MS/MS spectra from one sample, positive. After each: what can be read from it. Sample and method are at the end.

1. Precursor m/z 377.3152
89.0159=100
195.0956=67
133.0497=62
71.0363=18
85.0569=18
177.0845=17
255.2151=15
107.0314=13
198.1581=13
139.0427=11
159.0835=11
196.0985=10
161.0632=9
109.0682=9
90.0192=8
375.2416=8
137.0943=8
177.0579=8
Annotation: Small ions: 133.0497 C5H9O4+. tR 231 s.

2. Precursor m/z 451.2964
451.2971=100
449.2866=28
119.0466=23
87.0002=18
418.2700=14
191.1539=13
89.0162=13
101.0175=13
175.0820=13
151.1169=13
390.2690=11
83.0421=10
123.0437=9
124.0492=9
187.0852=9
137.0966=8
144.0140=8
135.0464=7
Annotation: Small ions: 137.0966 C9H13O+, 123.0437 C7H7O2+. tR 249 s.

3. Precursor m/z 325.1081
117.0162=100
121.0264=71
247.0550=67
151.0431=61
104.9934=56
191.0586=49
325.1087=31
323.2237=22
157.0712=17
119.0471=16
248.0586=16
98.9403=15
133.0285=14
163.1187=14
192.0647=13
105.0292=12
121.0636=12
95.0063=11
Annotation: Not annotated. tR 222 s.

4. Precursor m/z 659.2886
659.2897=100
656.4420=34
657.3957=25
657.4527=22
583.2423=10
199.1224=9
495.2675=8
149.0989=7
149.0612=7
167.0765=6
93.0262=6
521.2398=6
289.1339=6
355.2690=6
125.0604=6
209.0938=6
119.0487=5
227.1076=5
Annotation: Small ions: 119.0487 C8H7O+. tR 235 s.

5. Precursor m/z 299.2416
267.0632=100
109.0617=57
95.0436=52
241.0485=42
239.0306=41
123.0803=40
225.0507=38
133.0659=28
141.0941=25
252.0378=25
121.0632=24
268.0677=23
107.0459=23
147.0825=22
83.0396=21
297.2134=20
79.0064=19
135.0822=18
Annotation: Unassigned. tR 220 s.

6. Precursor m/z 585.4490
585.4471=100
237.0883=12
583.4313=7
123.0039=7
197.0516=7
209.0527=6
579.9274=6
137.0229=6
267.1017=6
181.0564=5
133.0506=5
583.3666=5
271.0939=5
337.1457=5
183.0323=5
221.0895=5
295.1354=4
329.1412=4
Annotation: Small ions: 137.0229 C7H5O3+, 133.0506 C6H5N4+. tR 374 s.

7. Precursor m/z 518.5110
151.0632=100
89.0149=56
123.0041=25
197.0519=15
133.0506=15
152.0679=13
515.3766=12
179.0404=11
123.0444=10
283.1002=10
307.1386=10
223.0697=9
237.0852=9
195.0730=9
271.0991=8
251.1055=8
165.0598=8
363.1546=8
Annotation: Small ions: 133.0506 C6H5N4+, 123.0444 C7H7O2+. tR 425 s.

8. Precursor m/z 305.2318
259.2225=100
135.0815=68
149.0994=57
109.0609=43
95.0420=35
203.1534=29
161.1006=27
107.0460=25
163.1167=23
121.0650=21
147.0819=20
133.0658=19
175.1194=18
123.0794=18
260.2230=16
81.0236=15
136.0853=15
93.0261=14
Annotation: No annotation. tR 232 s.

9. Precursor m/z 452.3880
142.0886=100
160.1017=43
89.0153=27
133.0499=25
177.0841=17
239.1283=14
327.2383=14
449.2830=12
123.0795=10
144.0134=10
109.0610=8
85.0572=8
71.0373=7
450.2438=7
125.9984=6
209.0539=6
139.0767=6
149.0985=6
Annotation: Small ions: 133.0499 C5H9O4+. tR 240 s.

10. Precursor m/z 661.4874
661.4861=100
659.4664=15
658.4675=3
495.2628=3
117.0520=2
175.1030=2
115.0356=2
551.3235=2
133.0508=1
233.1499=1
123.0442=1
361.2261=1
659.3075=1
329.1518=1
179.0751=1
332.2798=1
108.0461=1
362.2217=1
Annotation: Small ions: 133.0508 C6H5N4+, 123.0442 C7H7O2+. tR 254 s.

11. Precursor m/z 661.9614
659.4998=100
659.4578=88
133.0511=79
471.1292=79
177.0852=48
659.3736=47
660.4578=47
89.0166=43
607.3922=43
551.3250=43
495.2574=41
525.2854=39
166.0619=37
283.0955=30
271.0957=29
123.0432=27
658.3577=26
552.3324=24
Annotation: Small ions: 133.0511 C6H5N4+. tR 264 s.

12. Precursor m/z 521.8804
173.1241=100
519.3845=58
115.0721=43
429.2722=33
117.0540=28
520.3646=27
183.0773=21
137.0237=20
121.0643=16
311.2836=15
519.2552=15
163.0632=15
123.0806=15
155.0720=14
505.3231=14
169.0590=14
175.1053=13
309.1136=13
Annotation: Small ions: 123.0806 C8H11O+, 121.0643 C8H9O+. tR 266 s.

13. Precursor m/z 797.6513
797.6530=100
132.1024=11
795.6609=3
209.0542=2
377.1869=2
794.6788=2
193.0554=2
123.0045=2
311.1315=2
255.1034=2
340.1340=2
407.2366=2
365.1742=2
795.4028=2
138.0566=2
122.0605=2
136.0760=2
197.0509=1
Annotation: Small ions: 136.0760 C8H10NO+, 132.1024 C6H14NO2+, 122.0605 C7H8NO+. tR 518 s.

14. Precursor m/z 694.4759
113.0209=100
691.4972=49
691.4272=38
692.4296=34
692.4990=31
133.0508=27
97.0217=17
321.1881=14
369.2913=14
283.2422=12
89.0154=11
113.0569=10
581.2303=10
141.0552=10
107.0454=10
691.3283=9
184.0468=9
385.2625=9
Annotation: Small ions: 133.0508 C6H5N4+. tR 241 s.

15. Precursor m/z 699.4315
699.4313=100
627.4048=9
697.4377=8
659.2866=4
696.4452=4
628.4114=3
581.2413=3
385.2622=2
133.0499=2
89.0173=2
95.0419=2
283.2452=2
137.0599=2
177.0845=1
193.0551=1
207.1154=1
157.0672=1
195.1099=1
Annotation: Small ions: 137.0599 C8H9O2+, 133.0499 C5H9O4+. tR 241 s.

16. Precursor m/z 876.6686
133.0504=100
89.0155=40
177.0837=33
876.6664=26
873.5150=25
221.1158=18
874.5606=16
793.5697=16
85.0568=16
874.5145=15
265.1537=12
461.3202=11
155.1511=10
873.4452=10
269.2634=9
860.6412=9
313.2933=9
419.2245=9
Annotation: No confident match or formula. tR 251 s.

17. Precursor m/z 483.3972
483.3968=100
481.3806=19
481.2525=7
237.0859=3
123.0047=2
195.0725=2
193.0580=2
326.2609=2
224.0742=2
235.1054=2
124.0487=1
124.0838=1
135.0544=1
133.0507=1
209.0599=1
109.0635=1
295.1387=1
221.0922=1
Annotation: Small ions: 133.0507 C6H5N4+. tR 292 s.

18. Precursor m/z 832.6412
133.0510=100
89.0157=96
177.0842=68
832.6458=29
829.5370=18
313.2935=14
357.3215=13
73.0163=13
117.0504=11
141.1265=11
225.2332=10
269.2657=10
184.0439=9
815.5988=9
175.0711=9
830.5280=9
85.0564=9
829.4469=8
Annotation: Small ions: 133.0510 C6H5N4+. tR 251 s.

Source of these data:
Mass spectrometer: impact HD
Sample: run type: medium control; material: culture supernatant (exometabolome); extract: methanol; C18 solid phase extraction
Data set: Pseudo-nitzschia multistriata
Accession: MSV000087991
